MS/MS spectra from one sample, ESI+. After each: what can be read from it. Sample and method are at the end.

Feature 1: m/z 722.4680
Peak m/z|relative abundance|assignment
103.039|1000|C4H7O3+
121.065|87|C8H9O+
133.086|74|C6H13O3+
147.065|104|C6H11O4+
147.080|64|C10H11O+
149.096|25|
165.091|97|C10H13O2+
191.092|27|
191.104|24|
209.117|31|
233.190|210|C16H25O+
235.117|57|C10H19O6+
259.205|28|
277.216|313|C18H29O2+
722.469|27|C36H68NO13+ (precursor)
Identity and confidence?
[M+NH4]+ of C36H64O13; a weak lead is CCCCCCCCc1ccc(OCCOCCOCCOCCOCCOCCOCCOCCOCCOCCOCC(=O)O)cc1 or something close to it. (p = 0.51). RT 14.7 min.
Possible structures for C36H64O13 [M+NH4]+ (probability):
CC(C)(C)CC(C)(C)c1ccc(OCCOCCOCCOCCOCCOCCOCCOCCOCCOCCOCC(=O)O)cc1, p=0.30
CCCCCCCCc1ccc(OCCOCCOCCOCCOCCOCCOCCOCCOCCOCCOCC(=O)O)cc1, p=0.14
something else, p=0.56

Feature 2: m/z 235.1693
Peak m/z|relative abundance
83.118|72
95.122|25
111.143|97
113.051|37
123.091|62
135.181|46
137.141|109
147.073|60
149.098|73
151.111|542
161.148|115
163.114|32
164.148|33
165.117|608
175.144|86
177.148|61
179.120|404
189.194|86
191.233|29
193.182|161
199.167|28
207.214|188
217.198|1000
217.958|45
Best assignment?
Tentative composition C15H23O2+. Some main peaks are unassigned, so the spectrum may be mixed. RT 14.9 min.

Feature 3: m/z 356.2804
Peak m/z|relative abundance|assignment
121.065|351|C8H9O+
133.086|172|
139.075|59|C8H11O2+
147.080|34|
165.091|491|C10H13O2+
175.015|21|
183.101|29|
209.117|48|
227.127|1000|C12H19O4+
231.078|62|
232.081|62|
285.009|21|
286.009|47|
320.256|82|
Annotation?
[M+NH4]+ of C20H34O4; a weak lead is CC(C)(C)CC(C)(C)c1ccc(OCCOCCOCCO)cc1 or something close to it. Class: Benzene and substituted derivatives. (p = 0.52). RT 14.9 min.
Possible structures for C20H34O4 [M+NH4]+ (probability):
CC(C)(C)CC(C)(C)c1ccc(OCCOCCOCCO)cc1, p=0.47
CCCCCC(C)(C)c1ccc(OCCOCCOCCO)cc1, p=0.06
something else, p=0.47

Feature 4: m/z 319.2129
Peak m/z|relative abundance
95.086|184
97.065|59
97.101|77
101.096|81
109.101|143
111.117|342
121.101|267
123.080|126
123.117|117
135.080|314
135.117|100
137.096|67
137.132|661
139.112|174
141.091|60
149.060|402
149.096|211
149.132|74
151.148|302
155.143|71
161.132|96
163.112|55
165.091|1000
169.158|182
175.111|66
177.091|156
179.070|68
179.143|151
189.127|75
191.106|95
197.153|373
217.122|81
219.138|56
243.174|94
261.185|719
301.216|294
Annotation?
By mass alone: 161.132 C12H17+, 151.148 C11H19+, 149.132 C11H17+, 137.132 C10H17+, 135.117 C10H15+, 123.117 C9H15+, 121.101 C9H13+, 111.117 C8H15+, 109.101 C8H13+, 97.101 C7H13+, 95.086 C7H11+. Tentative formulas, best first: C17H27N4O2+ 0.15. RT 14.9 min.

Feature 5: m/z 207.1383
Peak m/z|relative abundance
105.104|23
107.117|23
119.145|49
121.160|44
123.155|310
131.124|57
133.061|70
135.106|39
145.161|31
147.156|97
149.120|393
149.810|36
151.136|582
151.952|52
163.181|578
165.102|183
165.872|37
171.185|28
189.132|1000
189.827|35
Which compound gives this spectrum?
Tentative composition C13H19O2+. Some main peaks are unassigned, so the spectrum may be mixed. RT 14.9 min.

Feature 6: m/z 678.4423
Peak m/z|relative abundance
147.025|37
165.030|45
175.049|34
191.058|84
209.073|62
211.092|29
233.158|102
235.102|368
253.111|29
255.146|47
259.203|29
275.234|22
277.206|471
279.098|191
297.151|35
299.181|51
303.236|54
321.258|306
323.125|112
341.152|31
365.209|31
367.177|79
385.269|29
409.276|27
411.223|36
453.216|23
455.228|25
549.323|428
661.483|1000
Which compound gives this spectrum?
Ion formula C34H64NO12+; adduct and structure open. This scan alone may not settle the call. RT 15.0 min.

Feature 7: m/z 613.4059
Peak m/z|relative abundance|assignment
158.920|22|
166.129|59|
198.128|127|C14H16N+
202.150|23|
216.052|185|C11H8N2O3+•
298.172|988|
316.311|56|
355.165|101|
356.062|151|
357.075|244|
358.064|223|
359.253|26|
399.290|722|
406.367|43|C26H48NO2+
416.249|403|C20H36N2O7+•
425.357|22|
460.463|22|
481.437|1000|C29H57N2O3+
499.435|22|
500.450|66|
501.438|39|
537.455|23|
538.403|237|
539.410|22|
553.314|47|
555.525|21|
580.323|41|
581.469|71|
594.576|64|
595.550|150|
596.439|141|
601.941|34|
604.344|90|
605.207|93|
Best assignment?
C32H57N2O9+; most likely C32H56N2O9 as [M+H]+. No structure assigned. This scan alone may not settle the call. (p = 0.72). RT 15.0 min.

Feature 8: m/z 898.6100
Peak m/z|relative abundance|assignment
103.039|52|C4H7O3+
117.091|49|C6H13O2+
121.065|156|C8H9O+
131.070|115|C6H11O3+
133.086|1000|C6H13O3+
135.080|52|C9H11O+
147.080|159|C10H11O+
149.096|101|C10H13O+
163.111|57|C11H15O+
165.091|135|C10H13O2+
167.106|24|
175.096|73|C8H15O4+
177.112|194|C8H17O4+
191.106|40|
193.122|47|C12H17O2+
209.117|43|C12H17O3+
221.139|24|
245.188|24|
247.205|603|C17H27O+
261.221|22|
273.221|68|C19H29O+
289.252|44|C20H33O+
291.231|614|C19H31O2+
335.258|23|
Which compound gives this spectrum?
[M+NH4]+ of C45H84O16; a weak lead is CCCCCCCCCc1ccc(OCCOCCOCCOCCOCCOCCOCCOCCOCCOCCOCCOCCOCCOCCOCCO)cc1 or something close to it. (p = 0.52). RT 15.1 min.
Possible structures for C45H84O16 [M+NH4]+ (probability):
CCCCCCCCCc1ccc(OCCOCCOCCOCCOCCOCCOCCOCCOCCOCCOCCOCCOCCOCCOCCO)cc1, p=0.16
CCCCCC(C)(CC)c1ccc(OCCOCCOCCOCCOCCOCCOCCOCCOCCOCCOCCOCCOCCOCCOCCO)cc1, p=0.04
something else, p=0.80

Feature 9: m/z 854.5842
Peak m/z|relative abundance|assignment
103.039|54|C4H7O3+
117.091|48|C6H13O2+
121.065|174|C8H9O+
131.070|112|C6H11O3+
133.086|1000|C6H13O3+
135.080|42|C9H11O+
147.080|184|C10H11O+
149.096|95|C10H13O+
163.111|55|C11H15O+
165.091|141|C10H13O2+
167.106|30|
175.096|57|C8H15O4+
177.112|209|C8H17O4+
191.106|51|C12H15O2+
193.122|49|C12H17O2+
209.117|48|C12H17O3+
211.133|29|
221.139|23|
247.205|628|C17H27O+
261.221|20|
273.221|78|C19H29O+
289.252|45|C20H33O+
291.231|649|C19H31O2+
Which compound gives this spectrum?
[M+NH4]+ of C43H80O15; a weak lead is CCCCCCCCCc1ccc(OCCOCCOCCOCCOCCOCCOCCOCCOCCOCCOCCOCCOCCOCCO)cc1 or something close to it. Class: Phenol ethers. (p = 0.52). RT 15.1 min.
Possible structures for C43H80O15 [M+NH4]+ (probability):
CCCCCCCCCc1ccc(OCCOCCOCCOCCOCCOCCOCCOCCOCCOCCOCCOCCOCCOCCO)cc1, p=0.15
CCC(C)CCC(CC)c1ccc(OCCOCCOCCOCCOCCOCCOCCOCCOCCOCCOCCOCCOCCOCCO)cc1, p=0.04
CCCCCCC(C)(C)c1ccc(OCCOCCOCCOCCOCCOCCOCCOCCOCCOCCOCCOCCOCCOCCO)cc1, p=0.03
something else, p=0.78

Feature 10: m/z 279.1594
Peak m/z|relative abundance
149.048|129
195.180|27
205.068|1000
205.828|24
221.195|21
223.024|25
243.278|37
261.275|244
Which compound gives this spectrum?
Ion formula C16H23O4+; adduct and structure open. This scan alone may not settle the call. Some main peaks are unassigned, so the spectrum may be mixed. RT 15.2 min.

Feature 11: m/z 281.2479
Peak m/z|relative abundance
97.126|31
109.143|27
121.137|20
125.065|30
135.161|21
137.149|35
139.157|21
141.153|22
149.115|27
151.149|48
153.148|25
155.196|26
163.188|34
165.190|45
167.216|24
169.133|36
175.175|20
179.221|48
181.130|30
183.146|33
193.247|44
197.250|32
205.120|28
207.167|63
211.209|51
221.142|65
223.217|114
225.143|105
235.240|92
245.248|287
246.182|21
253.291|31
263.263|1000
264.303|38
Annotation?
Tentative composition C18H33O2+. Some main peaks are unassigned, so the spectrum may be mixed. RT 15.2 min.

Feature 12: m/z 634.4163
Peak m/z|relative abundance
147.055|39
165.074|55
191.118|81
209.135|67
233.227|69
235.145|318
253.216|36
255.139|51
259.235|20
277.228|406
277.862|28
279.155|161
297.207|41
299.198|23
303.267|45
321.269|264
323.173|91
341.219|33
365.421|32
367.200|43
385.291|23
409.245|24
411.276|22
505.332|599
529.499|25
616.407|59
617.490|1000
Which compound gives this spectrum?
Ion formula C32H60NO11+; adduct and structure open. This scan alone may not settle the call. Some main peaks are unassigned, so the spectrum may be mixed. RT 15.3 min.

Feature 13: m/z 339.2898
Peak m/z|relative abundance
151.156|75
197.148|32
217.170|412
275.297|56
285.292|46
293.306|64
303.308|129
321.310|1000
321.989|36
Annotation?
Ion formula C21H39O3+; adduct and structure open. This scan alone may not settle the call. Some main peaks are unassigned, so the spectrum may be mixed. RT 15.3 min.

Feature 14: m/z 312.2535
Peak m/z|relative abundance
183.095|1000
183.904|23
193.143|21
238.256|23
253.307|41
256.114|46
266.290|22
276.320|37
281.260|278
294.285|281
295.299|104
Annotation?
Tentative composition C18H34NO3+. This scan alone may not settle the call. Some main peaks are unassigned, so the spectrum may be mixed. RT 15.3 min.

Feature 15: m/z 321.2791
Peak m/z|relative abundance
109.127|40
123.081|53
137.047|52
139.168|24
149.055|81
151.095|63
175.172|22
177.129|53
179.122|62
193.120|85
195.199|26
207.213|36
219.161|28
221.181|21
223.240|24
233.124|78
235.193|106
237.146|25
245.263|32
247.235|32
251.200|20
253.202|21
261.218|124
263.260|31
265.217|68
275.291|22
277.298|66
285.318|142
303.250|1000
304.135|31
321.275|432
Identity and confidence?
Tentative composition C21H37O2+. This scan alone may not settle the call. Some main peaks are unassigned, so the spectrum may be mixed. RT 15.4 min.

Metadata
Sample origin: Homo sapiens
Instrument: LTQ Orbitrap Velos
Material: primary lung fibroblasts
Treatment: icMERS-CoV infection
Time: 36 h
Method: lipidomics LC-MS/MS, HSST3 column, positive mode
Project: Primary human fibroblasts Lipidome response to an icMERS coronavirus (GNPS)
